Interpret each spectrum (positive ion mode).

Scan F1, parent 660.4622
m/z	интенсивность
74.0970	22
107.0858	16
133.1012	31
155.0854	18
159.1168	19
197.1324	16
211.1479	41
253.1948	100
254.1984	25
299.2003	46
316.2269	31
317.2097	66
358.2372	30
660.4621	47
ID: Ion formula probably C42H62NO5+. Another ion of the same compound would help confirm this. Confidence 0.54. Eluted at 10.2 min.
Annotated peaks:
74.0970 = C4H12N+
107.0858 = C8H11+
155.0854 = C12H11+
159.1168 = C12H15+
197.1324 = C15H17+
211.1479 = C16H19+
253.1948 = C19H25+
299.2003 = C20H27O2+
316.2269 = C20H30NO2+
358.2372 = C22H32NO3+
660.4621 = C42H62NO5+ precursor

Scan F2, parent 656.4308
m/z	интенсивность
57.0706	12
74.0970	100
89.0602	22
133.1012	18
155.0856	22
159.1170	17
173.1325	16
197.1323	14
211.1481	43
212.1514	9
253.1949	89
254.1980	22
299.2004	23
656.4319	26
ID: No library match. Formula: undetermined. Small ions: 173.1325 C13H17+, 159.1170 C12H15+, 155.0856 C12H11+, 89.0602 C4H9O2+. Often a marker: 89.0602 (polyethylene glycol unit); isomers are possible. Eluted at 10.2 min.

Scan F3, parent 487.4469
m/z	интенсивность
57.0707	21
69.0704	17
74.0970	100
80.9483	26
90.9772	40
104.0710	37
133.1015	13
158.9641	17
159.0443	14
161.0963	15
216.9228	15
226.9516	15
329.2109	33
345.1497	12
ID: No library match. Formula: undetermined. Small ions: 104.0710 C4H10NO2+, 69.0704 C5H9+. Eluted at 10.2 min.

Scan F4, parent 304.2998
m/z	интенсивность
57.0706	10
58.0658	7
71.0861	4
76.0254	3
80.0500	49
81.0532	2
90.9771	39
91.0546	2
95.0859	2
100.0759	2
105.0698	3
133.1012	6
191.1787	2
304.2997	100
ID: Tentatively Cetylpyridinium, CCCCCCCCCCCCCCCC[n+]1ccccc1 or a related isomer (C21H38N, [M]+). Class: Pyridines and derivatives. Confidence 0.54. Eluted at 10.2 min.
Possible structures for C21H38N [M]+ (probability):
Cetylpyridinium, CCCCCCCCCCCCCCCC[n+]1ccccc1 (0.54)
something else (0.46)
Annotated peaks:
57.0706 = C4H9+
58.0658 = C3H8N+
71.0861 = C5H11+
80.0500 = C5H6N+
91.0546 = C7H7+
95.0859 = C7H11+
105.0698 = C8H9+
191.1787 = C14H23+
304.2997 = C21H38N+ precursor

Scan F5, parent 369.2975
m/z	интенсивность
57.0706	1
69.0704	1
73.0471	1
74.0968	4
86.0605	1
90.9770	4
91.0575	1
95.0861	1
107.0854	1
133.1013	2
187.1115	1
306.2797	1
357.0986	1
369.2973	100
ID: Ion formula probably C20H42NaO4+. Another ion of the same compound would help confirm this. Eluted at 10.3 min.

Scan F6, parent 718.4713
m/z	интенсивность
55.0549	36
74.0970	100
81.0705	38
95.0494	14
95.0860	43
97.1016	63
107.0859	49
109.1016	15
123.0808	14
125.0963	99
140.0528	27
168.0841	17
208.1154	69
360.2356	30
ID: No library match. Formula: undetermined. Small ions: 125.0963 C8H13O+, 123.0808 C8H11O+, 109.1016 C8H13+, 107.0859 C8H11+, 97.1016 C7H13+, 95.0860 C7H11+, 95.0494 C6H7O+. Eluted at 10.3 min.

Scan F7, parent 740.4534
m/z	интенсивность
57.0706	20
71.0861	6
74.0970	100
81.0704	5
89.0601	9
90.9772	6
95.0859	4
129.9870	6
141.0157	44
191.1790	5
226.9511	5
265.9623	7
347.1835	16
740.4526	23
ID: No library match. Formula: undetermined. Small ions: 89.0601 C4H9O2+, 74.0970 C4H12N+, 71.0861 C5H11+. Eluted at 10.3 min.

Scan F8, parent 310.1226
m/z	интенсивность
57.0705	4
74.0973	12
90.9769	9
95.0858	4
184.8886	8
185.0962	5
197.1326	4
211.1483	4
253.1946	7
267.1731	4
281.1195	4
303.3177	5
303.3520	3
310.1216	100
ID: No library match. Formula: undetermined. Small ions: 95.0858 C7H11+. Eluted at 10.3 min.

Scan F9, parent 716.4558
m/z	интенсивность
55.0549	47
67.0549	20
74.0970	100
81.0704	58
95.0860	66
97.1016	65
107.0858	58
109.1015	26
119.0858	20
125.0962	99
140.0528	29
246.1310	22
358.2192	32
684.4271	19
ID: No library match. Formula: undetermined. Small ions: 125.0962 C8H13O+, 119.0858 C9H11+, 109.1015 C8H13+, 107.0858 C8H11+, 97.1016 C7H13+, 95.0860 C7H11+, 81.0704 C6H9+, 74.0970 C4H12N+. Eluted at 10.3 min.

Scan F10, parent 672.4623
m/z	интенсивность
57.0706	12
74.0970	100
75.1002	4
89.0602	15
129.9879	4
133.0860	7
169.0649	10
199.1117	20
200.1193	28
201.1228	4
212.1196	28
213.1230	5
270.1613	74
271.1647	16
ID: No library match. Formula: undetermined. Small ions: 89.0602 C4H9O2+. Eluted at 10.3 min.

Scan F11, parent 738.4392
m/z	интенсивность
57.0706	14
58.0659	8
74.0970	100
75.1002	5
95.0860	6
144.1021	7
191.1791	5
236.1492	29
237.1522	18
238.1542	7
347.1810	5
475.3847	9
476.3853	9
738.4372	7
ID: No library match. Formula: undetermined. Small ions: 144.1021 C7H14NO2+, 95.0860 C7H11+. Eluted at 10.3 min.

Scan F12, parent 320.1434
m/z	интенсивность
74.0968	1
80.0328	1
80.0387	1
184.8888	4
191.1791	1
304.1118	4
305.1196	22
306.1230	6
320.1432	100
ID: Ion formula probably C24H18N+. Confidence 0.51. Eluted at 10.3 min.
Possible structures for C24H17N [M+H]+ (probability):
Cn1c2ccccc2c2c3c(c4ccccc4c21)-c1ccccc1C3 (0.12)
something else (0.88)
Annotated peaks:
304.1118 = C23H14N+
305.1196 = C23H15N+•
320.1432 = C24H18N+ precursor

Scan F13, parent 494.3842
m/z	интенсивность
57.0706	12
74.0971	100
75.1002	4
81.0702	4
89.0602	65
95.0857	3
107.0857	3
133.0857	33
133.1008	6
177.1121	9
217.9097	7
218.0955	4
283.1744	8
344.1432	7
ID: Ion formula probably C29H52NO5+. Confidence 0.51. Eluted at 10.3 min.
Annotated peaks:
57.0706 = C4H9+
74.0971 = C4H12N+

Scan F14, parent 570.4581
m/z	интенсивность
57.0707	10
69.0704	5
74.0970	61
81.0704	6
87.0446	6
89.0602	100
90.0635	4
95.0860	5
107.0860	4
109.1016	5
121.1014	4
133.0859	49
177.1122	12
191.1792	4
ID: Ion formula probably C29H64NO9+. Class: Organooxygen compounds. Confidence 0.83. Eluted at 10.3 min.
Annotated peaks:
57.0707 = C4H9+
69.0704 = C5H9+
81.0704 = C6H9+
87.0446 = C4H7O2+
89.0602 = C4H9O2+
95.0860 = C7H11+
107.0860 = C8H11+
109.1016 = C8H13+
177.1122 = C8H17O4+

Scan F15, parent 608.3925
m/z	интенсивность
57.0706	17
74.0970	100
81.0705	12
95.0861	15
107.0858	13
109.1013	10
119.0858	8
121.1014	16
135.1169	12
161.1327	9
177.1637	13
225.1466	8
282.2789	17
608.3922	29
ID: Ion formula probably C35H55NNaO6+. Another ion of the same compound would help confirm this. Confidence 0.56. Eluted at 10.4 min.
Annotated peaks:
57.0706 = C4H9+
74.0970 = C4H12N+
81.0705 = C6H9+
95.0861 = C7H11+
107.0858 = C8H11+
109.1013 = C8H13+
119.0858 = C9H11+
135.1169 = C10H15+
161.1327 = C12H17+
177.1637 = C13H21+
225.1466 = C11H22NaO3+
282.2789 = C18H36NO+
608.3922 = C35H55NNaO6+ precursor

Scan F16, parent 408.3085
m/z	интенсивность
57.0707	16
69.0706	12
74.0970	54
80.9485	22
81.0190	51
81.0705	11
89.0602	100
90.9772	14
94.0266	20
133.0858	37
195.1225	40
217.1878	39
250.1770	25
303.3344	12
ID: Ion formula probably C22H43NNaO4+. Confidence 0.72. Eluted at 10.4 min.
Annotated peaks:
57.0707 = C4H9+
69.0706 = C5H9+
74.0970 = C4H12N+
81.0190 = CH5O4+
81.0705 = C6H9+
94.0266 = C3H5NNaO+

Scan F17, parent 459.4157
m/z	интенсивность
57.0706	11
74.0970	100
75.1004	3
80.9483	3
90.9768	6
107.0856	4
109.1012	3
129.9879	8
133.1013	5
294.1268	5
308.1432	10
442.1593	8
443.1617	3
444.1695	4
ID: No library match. Tentative formulas, best first: C26H55N2O4+ (45% of fragment height). Small ions: 74.0970 C4H12N+. Eluted at 10.4 min.

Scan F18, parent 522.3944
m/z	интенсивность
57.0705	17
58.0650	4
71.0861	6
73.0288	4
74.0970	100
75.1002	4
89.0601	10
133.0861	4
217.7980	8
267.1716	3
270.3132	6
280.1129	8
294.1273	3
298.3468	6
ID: Ion formula probably C34H52NO3+. Another ion of the same compound would help confirm this. Confidence 0.55. Eluted at 10.4 min.
Annotated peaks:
57.0705 = C4H9+
58.0650 = C3H8N+
71.0861 = C5H11+
73.0288 = C3H5O2+
74.0970 = C4H12N+
298.3468 = C20H44N+

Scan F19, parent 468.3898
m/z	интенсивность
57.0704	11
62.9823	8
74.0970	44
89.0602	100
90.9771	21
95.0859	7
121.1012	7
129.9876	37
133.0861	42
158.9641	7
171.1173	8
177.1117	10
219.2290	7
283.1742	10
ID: Ion formula probably C24H54NO7+. Confidence 0.58. Eluted at 10.4 min.
Annotated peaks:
57.0704 = C4H9+
95.0859 = C7H11+
171.1173 = C13H15+

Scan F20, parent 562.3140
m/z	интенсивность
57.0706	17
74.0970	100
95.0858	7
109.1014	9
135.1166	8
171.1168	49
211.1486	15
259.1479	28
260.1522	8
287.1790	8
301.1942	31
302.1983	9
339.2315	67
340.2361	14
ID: Ion formula probably C27H49NO9P+. The call may need more than this one scan. Confidence 0.54. Eluted at 10.4 min.
Annotated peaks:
57.0706 = C4H9+
74.0970 = C4H12N+
95.0858 = C7H11+
109.1014 = C8H13+
135.1166 = C10H15+
171.1168 = C13H15+
211.1486 = C16H19+
259.1479 = C20H19+
287.1790 = C22H23+

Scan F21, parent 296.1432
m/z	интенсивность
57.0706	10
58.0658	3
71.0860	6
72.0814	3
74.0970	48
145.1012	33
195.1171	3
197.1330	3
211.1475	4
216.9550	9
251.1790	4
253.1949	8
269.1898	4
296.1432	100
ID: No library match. Formula: undetermined. Small ions: 145.1012 C11H13+, 71.0860 C5H11+. Eluted at 10.4 min.

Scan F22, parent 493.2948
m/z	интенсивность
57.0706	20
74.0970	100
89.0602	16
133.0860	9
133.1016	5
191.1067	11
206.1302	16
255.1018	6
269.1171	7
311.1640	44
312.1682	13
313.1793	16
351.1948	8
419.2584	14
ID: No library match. Formula: undetermined. Small ions: 89.0602 C4H9O2+. Often a marker: 89.0602 (polyethylene glycol unit); isomers are possible. Eluted at 10.4 min.

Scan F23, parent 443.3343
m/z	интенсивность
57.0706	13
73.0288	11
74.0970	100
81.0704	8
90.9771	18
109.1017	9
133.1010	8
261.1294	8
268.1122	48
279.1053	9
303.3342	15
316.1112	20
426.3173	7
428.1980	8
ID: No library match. Formula: undetermined. Small ions: 109.1017 C8H13+, 81.0704 C6H9+, 74.0970 C4H12N+, 73.0288 C3H5O2+. Eluted at 10.4 min.

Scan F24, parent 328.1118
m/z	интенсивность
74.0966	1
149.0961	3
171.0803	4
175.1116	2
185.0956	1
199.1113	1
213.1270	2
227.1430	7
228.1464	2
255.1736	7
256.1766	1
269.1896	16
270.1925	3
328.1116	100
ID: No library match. Formula: undetermined. Small ions: 171.0803 C12H11O+, 149.0961 C10H13O+, 74.0966 C4H12N+. Eluted at 10.4 min.

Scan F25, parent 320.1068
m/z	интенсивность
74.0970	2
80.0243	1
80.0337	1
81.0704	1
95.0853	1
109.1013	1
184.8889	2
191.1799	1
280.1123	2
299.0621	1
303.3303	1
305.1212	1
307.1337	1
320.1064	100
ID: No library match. Formula: undetermined. Small ions: 109.1013 C8H13+, 95.0853 C7H11+, 81.0704 C6H9+, 80.0243 C3H2N3+. Eluted at 10.4 min.

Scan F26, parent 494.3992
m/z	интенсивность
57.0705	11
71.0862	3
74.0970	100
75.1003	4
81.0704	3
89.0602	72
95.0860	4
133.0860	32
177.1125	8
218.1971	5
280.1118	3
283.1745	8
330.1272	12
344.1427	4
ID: Ion formula probably C33H52NO2+. Confidence 0.59. Eluted at 10.4 min.
Annotated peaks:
57.0705 = C4H9+
74.0970 = C4H12N+

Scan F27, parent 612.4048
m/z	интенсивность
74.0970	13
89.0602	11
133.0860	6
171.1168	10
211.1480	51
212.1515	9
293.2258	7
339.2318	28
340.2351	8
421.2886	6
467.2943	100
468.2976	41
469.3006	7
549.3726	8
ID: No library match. Formula: undetermined. Small ions: 171.1168 C13H15+, 89.0602 C4H9O2+, 74.0970 C4H12N+. Eluted at 10.5 min.

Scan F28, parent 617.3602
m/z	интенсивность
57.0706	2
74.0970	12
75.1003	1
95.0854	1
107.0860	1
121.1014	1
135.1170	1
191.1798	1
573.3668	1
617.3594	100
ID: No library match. Formula: undetermined. Small ions: 135.1170 C10H15+, 95.0854 C7H11+. Eluted at 10.5 min.

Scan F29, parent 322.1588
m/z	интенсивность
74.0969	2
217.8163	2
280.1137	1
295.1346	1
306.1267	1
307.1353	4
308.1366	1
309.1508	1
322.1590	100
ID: Ion formula probably C24H20N+. Eluted at 10.5 min.

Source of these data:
Source given for the study: environmental samples
Instrument: Q Exactive HF
Preparation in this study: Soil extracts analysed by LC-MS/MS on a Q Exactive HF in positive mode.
Setting: forest
Method: positive mode LC-MS/MS, Q Exactive HF
Material: forest soil
Data set: Tuebingen Forest Soil Meta-Metabolome
Repository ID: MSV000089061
